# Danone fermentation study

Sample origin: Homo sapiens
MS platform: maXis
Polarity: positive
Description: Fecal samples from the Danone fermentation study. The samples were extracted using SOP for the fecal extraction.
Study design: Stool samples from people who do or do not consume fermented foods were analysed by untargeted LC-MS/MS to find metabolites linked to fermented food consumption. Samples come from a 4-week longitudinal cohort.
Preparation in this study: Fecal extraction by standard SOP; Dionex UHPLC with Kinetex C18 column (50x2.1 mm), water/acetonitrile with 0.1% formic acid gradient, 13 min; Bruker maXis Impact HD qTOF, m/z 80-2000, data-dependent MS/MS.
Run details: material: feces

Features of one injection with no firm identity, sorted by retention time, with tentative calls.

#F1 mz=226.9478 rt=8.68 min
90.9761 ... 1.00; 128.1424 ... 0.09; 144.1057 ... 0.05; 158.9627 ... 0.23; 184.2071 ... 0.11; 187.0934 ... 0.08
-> Probably not a sample metabolite as such: salt cluster ion, C3H3O6Na4+.

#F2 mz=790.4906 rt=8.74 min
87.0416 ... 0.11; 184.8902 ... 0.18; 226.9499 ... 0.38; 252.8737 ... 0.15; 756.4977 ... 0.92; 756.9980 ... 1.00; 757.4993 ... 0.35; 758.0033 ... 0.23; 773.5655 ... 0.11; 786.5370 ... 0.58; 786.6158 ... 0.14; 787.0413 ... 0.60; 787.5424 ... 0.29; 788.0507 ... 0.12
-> Tentative composition C40H72NO14+. A better scan would help confirm this. Some main peaks are unassigned, so the spectrum may be mixed.

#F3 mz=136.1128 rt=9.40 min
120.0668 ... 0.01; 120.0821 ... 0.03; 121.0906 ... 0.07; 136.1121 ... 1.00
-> Tentative composition C9H14N+. A better scan would help confirm this.

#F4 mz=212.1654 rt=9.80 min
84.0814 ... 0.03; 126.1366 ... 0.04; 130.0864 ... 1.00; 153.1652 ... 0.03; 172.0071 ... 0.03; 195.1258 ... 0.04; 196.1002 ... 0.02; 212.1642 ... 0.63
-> C12H22NO2+; most likely C12H21NO2 as [M+H]+. No structure assigned. A better scan would help confirm this.
Annotated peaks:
  130.0864 C6H12NO2+ loss of C6H10
  212.1642 C12H22NO2+ (precursor)
Structure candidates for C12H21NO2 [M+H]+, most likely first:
  1-(cyclohexylamino)cyclopentane-1-carboxylic acid, O=C(O)C1(NC2CCCCC2)CCCC1: 0.10
  cyclohexyl piperidine-2-carboxylate, O=C(OC1CCCCC1)C1CCCCN1: 0.03
  not listed: 0.87

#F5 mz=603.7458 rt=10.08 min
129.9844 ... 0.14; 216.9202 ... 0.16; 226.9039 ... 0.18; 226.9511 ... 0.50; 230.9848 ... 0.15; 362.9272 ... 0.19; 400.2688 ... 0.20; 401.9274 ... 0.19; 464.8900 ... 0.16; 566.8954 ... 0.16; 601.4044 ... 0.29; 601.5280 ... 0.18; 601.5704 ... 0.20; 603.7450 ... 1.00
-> Reads as inorganic or metal-containing ion.

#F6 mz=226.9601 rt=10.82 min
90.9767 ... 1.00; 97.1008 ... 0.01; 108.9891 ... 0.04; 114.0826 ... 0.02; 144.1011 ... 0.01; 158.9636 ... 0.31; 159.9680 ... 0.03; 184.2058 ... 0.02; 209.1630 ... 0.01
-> Reads as inorganic or metal-containing ion. A better scan would help confirm this.

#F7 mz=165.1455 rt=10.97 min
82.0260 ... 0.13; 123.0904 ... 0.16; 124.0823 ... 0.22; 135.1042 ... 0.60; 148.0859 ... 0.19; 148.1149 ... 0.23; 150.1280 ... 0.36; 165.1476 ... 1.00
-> No confident formula. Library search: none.

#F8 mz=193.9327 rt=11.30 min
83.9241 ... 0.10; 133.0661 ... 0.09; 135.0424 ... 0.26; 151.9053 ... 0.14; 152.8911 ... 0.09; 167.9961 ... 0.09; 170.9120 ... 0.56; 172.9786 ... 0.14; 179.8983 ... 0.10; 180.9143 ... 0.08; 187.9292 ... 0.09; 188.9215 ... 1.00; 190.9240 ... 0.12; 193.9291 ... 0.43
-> Reads as inorganic or metal-containing ion.

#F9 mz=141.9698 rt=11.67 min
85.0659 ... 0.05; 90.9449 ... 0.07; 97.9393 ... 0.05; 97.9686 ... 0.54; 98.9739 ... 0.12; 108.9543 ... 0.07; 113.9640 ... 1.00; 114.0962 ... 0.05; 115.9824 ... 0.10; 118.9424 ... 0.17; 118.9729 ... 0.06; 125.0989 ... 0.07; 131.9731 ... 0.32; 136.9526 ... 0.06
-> Reads as inorganic or metal-containing ion.

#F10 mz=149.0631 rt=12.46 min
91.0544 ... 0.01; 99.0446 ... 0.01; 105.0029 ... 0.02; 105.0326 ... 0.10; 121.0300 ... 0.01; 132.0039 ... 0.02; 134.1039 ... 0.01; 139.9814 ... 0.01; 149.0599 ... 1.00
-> No confident formula. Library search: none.

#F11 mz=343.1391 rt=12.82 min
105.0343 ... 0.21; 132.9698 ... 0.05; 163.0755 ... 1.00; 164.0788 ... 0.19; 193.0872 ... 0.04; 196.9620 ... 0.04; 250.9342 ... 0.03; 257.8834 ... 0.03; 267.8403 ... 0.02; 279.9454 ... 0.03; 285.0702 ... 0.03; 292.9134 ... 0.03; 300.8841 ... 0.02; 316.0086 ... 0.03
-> Tentative composition C16H23O8+. Another ion of the same compound would help confirm this.
Annotated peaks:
  105.0343 C7H5O+
  163.0755 C10H11O2+
